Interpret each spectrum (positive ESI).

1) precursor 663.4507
Large: 439.202 [C26H32O4P+] / 495.264 [C30H40O4P+] / 551.327 [C34H48O4P+] / 607.389 [C38H56O4P+ loss of C4H8]. Small: 95.085 / 109.101.
What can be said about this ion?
Likely Tris(2,4-di-tert-butylphenyl)phosphate, CC(C)(C)c1ccc(OP(=O)(Oc2ccc(C(C)(C)C)cc2C(C)(C)C)Oc2ccc(C(C)(C)C)cc2C(C)(C)C)c(C(C)(C)C)c1 or a close isomer (C42H63O4P, [M+H]+). Class: Organic phosphoric acids and derivatives. Confidence 0.75. tR 4548 s.
Candidates for C42H63O4P [M+H]+, with the chance of each: 0.43 Tris(2,4-di-tert-butylphenyl)phosphate, CC(C)(C)c1ccc(OP(=O)(Oc2ccc(C(C)(C)C)cc2C(C)(C)C)Oc2ccc(C(C)(C)C)cc2C(C)(C)C)c(C(C)(C)C)c1; 0.04 tris(3,5-ditert-butylphenyl) phosphate, CC(C)(C)c1cc(OP(=O)(Oc2cc(C(C)(C)C)cc(C(C)(C)C)c2)Oc2cc(C(C)(C)C)cc(C(C)(C)C)c2)cc(C(C)(C)C)c1; 0.53 something else

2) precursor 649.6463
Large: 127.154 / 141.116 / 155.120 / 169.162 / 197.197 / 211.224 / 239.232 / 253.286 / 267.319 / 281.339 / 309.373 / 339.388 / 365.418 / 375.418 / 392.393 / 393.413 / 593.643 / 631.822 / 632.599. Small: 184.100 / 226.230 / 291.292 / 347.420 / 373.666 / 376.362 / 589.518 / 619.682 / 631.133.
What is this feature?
Ion formula probably C43H85O3+. A better scan would help confirm this. Much of the strong signal is not assigned to this ion. tR 4552 s.

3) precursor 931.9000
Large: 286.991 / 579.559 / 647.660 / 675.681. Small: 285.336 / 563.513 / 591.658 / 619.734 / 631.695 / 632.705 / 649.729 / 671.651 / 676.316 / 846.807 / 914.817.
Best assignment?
Ion formula probably C61H119O5+. A better scan would help confirm this. tR 4560 s.

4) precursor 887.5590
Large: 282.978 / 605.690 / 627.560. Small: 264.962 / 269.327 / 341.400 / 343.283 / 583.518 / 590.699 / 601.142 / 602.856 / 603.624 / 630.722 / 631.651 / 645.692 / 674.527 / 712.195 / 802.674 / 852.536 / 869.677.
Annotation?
Probably PI 38:4, C47H83O13P, as [M+H]+. A better scan would help confirm this. Confidence 0.77. tR 4565 s.

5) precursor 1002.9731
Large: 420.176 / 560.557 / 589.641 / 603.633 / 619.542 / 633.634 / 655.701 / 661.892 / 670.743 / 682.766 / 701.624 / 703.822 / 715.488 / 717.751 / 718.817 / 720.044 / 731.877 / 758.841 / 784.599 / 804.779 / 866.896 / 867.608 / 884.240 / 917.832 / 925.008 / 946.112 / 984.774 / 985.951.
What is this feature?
Ion formula probably C65H128NO5+. A better scan would help confirm this. tR 4579 s.

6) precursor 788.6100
Large: 184.023 [C7H6NO5+] / 603.646. Small: 184.924 / 647.643 / 729.503 / 730.670 / 745.598 / 770.643 / 771.696.
Annotation?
A weak lead: PC 36:1, C44H86NO8P, [M+H]+. A better scan would help confirm this. Confidence 0.65. tR 4593 s.

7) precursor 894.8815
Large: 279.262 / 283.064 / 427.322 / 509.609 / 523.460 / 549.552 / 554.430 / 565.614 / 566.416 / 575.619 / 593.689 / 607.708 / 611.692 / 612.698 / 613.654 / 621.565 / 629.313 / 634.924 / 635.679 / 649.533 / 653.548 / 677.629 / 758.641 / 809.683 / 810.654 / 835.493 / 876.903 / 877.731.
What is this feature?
Ion formula probably C57H116NO5+. A better scan would help confirm this. tR 4599 s.

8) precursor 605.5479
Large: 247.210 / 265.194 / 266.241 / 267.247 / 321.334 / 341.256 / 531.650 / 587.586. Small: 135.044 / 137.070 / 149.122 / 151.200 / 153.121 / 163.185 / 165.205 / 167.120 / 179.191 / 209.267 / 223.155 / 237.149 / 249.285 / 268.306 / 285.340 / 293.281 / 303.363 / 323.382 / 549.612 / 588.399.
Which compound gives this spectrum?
The ion is C39H73O4+. A better scan would help confirm this. tR 4600 s.

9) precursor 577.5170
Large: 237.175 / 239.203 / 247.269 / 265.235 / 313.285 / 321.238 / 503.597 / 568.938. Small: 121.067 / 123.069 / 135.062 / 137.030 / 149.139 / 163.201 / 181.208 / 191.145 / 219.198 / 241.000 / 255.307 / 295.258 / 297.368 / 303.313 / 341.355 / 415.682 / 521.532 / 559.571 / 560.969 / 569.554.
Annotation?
The ion is C37H69O4+. A better scan would help confirm this. tR 4602 s.

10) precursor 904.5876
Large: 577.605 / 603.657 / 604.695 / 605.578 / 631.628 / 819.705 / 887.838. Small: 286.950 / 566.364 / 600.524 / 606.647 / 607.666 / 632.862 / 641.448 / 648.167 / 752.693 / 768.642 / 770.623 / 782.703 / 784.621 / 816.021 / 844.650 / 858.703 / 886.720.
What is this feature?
A weak lead: PI 38:4, C47H83O13P, [M+NH4]+. tR 4603 s.

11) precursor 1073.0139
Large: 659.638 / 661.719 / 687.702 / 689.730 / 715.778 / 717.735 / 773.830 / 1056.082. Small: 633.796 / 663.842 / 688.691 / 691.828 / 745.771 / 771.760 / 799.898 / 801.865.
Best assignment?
Ion formula probably C69H134NO6+. A better scan would help confirm this. tR 4605 s.

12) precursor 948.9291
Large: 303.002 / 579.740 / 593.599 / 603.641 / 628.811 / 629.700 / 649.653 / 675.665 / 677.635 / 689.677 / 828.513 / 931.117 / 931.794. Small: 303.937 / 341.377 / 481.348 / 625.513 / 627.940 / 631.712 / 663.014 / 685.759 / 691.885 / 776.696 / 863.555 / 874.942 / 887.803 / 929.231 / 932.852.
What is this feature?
Ion formula probably C61H122NO5+. tR 4607 s.

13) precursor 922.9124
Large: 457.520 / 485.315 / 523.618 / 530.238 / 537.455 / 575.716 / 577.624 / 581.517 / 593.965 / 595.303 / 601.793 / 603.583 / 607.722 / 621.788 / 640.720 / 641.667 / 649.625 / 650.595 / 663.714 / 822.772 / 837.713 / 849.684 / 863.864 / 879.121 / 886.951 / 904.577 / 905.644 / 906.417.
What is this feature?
Ion formula probably C59H120NO5+. A better scan would help confirm this. tR 4612 s.

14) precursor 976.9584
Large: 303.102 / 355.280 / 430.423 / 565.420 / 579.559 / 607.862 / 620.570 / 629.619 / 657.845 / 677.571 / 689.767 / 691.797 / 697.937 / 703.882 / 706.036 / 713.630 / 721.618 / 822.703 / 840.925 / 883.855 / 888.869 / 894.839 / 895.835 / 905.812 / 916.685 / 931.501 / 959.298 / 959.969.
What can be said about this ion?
Ion formula probably C63H126NO5+. A better scan would help confirm this. tR 4615 s.

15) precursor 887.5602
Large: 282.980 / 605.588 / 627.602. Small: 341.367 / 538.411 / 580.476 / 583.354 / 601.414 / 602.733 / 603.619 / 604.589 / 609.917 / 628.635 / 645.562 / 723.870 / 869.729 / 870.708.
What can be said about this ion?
Ion formula probably C47H84O13P+. A better scan would help confirm this. tR 4624 s.

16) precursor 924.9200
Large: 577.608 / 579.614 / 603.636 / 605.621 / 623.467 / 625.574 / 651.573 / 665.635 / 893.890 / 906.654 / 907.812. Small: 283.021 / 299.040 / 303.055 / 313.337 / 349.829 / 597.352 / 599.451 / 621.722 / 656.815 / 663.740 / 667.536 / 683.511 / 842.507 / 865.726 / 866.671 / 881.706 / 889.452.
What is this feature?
Ion formula probably C59H120NO5+. The selected precursor is its M+2 isotope peak. tR 4626 s.

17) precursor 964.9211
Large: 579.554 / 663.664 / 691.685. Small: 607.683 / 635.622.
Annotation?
The ion is C61H122NO6+. A better scan would help confirm this. tR 4630 s.

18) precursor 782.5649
Large: 184.038 [C11H6NO2+] / 599.538 [C40H71O3+] / 723.564 [C41H81NaO6P+ loss of CHNO2]. Small: 509.477 / 523.497 / 537.568 / 641.676 / 724.526.
What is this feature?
A weak lead: PC 34:1, C42H82NO8P, [M+Na]+. A better scan would help confirm this. Confidence 0.51. tR 4638 s.

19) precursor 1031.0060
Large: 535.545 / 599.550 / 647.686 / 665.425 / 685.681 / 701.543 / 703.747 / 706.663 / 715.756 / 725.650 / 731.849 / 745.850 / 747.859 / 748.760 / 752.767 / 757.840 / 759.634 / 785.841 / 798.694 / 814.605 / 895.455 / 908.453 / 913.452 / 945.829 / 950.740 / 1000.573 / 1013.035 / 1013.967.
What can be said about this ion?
Ion formula probably C67H132NO5+. tR 4645 s.

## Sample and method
Organism: Homo sapiens
Acquired on: LTQ Orbitrap Velos
Preparation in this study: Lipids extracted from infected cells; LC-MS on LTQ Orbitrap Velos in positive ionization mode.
Sample metadata: time: 12 h post-infection; method: lipidomics, positive ionization, LTQ Orbitrap Velos; treatment: mock infection; material: cells; strain: 2B4; dose: MOI 5
Title: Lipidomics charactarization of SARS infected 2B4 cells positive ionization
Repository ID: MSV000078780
